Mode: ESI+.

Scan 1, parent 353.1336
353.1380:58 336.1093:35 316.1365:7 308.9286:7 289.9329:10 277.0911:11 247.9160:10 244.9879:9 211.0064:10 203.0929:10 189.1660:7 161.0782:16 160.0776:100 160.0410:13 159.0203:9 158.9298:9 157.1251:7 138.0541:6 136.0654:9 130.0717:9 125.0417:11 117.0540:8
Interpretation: Neutral losses: NH3 to 336.1093. Fragments with one fitting formula: 117.0540 C5H9O3+. No formula scored well. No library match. RT = 47 s

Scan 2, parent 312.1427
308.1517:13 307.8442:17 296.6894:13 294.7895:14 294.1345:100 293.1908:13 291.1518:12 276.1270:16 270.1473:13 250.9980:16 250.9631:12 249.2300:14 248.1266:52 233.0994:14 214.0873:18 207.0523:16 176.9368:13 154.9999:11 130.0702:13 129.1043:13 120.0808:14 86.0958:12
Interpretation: Tentative composition C15H22NO6+. RT = 109 s

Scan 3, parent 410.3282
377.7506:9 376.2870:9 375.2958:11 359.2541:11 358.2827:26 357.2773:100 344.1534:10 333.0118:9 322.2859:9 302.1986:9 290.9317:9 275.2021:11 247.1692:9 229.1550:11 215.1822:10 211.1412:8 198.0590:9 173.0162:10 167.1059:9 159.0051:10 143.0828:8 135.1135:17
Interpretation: Ion formula C24H44NO4+; adduct and structure open. RT = 229 s

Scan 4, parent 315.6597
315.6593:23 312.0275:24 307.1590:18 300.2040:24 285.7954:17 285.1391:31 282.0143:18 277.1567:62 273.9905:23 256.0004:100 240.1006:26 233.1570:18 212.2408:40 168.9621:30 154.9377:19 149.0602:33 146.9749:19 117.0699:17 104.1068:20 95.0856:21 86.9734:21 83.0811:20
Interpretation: Fragments with one fitting formula: 104.1068 C5H14NO+, 95.0856 C7H11+. Often a marker: 104.1068 (choline); isomers are possible. No formula scored well. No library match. RT = 266 s

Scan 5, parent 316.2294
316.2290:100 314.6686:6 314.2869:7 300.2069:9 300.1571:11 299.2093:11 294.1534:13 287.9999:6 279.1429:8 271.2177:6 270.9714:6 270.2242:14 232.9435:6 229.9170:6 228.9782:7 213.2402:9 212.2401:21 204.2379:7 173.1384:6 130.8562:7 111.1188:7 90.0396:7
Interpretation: Neutral losses: CH2O2 to 270.2242. No formula scored well. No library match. RT = 270 s

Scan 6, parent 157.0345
146.9911:5 146.9630:5 146.0067:40 129.0723:6 126.9735:6 125.0106:14 124.0134:8 116.0064:11 106.9932:5 97.0350:6 83.8949:6 79.0218:100[C2H7OS+ loss of C2H6OS]
Interpretation: Tentative composition C4H13O2S2+. This spectrum alone may not be enough to confirm it. Confidence 0.69. RT = 289 s

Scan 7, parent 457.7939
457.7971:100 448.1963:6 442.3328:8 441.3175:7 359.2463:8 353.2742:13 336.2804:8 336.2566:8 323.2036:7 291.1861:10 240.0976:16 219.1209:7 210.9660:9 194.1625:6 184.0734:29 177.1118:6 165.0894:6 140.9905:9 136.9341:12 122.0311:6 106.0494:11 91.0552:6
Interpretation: Fragments with one fitting formula: 106.0494 C3H8NO3+, 91.0552 C7H7+. Often a marker: 91.0552 (benzyl or tropylium); isomers are possible. No formula scored well. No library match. RT = 326 s

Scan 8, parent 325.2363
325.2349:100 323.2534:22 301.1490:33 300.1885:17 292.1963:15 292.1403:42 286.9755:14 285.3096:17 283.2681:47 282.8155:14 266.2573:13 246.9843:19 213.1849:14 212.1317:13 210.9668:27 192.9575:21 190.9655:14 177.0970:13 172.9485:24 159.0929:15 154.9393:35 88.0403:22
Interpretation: Fragments with one fitting formula: 88.0403 C3H6NO2+. No formula scored well. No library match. RT = 331 s

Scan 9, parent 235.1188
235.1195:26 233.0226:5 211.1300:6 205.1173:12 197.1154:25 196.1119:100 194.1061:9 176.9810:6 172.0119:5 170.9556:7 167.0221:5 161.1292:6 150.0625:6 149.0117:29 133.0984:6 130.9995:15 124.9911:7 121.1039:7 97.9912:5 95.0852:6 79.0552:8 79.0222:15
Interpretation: Fragments with one fitting formula: 95.0852 C7H11+. No formula scored well. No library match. RT = 333 s

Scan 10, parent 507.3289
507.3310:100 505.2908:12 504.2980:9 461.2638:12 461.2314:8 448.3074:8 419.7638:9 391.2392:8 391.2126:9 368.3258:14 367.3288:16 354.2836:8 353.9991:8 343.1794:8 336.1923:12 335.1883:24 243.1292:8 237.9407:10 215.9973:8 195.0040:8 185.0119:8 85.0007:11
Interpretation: No formula scored well. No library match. RT = 335 s

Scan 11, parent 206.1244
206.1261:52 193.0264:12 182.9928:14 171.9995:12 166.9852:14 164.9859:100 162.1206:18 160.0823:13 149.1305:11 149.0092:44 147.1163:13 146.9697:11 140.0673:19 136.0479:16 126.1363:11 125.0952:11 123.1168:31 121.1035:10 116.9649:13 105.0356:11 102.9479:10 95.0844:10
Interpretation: Neutral losses: C2H6O to 160.0823. No formula scored well. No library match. RT = 369 s

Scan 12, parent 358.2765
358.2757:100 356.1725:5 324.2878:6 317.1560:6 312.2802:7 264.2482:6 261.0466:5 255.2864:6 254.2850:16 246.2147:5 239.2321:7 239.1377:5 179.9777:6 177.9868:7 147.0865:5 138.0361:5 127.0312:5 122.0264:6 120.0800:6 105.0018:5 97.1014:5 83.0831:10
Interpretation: Neutral losses: H2S to 324.2878. Fragments with one fitting formula: 97.1014 C7H13+. No formula scored well. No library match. RT = 396 s

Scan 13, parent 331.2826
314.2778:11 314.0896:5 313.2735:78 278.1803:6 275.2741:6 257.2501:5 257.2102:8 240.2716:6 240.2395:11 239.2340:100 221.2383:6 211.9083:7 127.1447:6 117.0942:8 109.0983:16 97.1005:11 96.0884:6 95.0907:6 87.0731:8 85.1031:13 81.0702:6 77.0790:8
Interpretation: Ion formula C19H39O4+; adduct and structure open. Some main peaks are unassigned, so the spectrum may be mixed. RT = 399 s

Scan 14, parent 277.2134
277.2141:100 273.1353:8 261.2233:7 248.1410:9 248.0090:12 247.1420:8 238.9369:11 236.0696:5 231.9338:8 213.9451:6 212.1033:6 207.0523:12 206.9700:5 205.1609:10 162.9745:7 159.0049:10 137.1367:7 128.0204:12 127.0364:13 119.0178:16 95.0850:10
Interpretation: Tentative composition C18H29O2+. This scan alone may not settle the call. RT = 401 s

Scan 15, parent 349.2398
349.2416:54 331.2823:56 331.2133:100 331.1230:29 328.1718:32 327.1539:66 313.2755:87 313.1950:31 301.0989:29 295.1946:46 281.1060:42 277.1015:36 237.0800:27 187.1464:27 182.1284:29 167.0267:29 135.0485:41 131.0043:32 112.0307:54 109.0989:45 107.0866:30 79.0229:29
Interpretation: Fragments with one fitting formula: 107.0866 C8H11+. No formula scored well. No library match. RT = 412 s

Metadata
Source: Mus musculus
Mass spectrometer: maXis
Study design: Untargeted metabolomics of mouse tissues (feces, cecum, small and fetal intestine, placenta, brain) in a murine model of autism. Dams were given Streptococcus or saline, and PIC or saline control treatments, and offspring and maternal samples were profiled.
Title: CalTech murine model autism study
Accession: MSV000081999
